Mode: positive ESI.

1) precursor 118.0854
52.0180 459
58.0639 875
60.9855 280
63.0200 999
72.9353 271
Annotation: The ion is C5H12NO2+. Much of the strong signal is not assigned to this ion. Retention time: 9 s.

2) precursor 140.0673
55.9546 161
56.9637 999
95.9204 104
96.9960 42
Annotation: The ion is C5H11NNaO2+. Another ion of the same compound would help confirm this. Much of the strong signal is not assigned to this ion. Retention time: 18 s.

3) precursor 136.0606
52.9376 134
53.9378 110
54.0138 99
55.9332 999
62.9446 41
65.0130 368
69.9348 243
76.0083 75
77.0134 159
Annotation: Ion formula probably C5H6N5+. Much of the strong signal is not assigned to this ion. Retention time: 24 s.

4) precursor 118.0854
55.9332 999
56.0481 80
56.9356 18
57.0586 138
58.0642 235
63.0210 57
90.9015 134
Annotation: Likely inorganic or metal-containing ion. Estimated probability 0.80. Retention time: 25 s.

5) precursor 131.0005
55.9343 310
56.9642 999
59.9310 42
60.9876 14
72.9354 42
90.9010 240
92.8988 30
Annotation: Likely inorganic or metal-containing ion. Estimated probability 0.80. Retention time: 26 s.

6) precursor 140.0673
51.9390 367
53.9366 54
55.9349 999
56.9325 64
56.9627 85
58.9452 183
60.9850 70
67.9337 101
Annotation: The ion is C5H11NNaO2+. Another ion of the same compound would help confirm this. Much of the strong signal is not assigned to this ion. Retention time: 26 s.

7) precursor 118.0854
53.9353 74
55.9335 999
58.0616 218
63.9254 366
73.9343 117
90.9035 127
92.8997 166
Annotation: The ion is C5H12NO2+. A better scan would help confirm this. Much of the strong signal is not assigned to this ion. Retention time: 27 s.

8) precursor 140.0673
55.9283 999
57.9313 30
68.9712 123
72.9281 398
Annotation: The ion is C5H11NNaO2+. Another ion of the same compound would help confirm this. Much of the strong signal is not assigned to this ion. Retention time: 29 s.

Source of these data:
Species: Antarctic bacteria
Instrument: Agilent QTOF
Sample: medium: CGA; treatment: sodium nitroprusside (SNP)
Data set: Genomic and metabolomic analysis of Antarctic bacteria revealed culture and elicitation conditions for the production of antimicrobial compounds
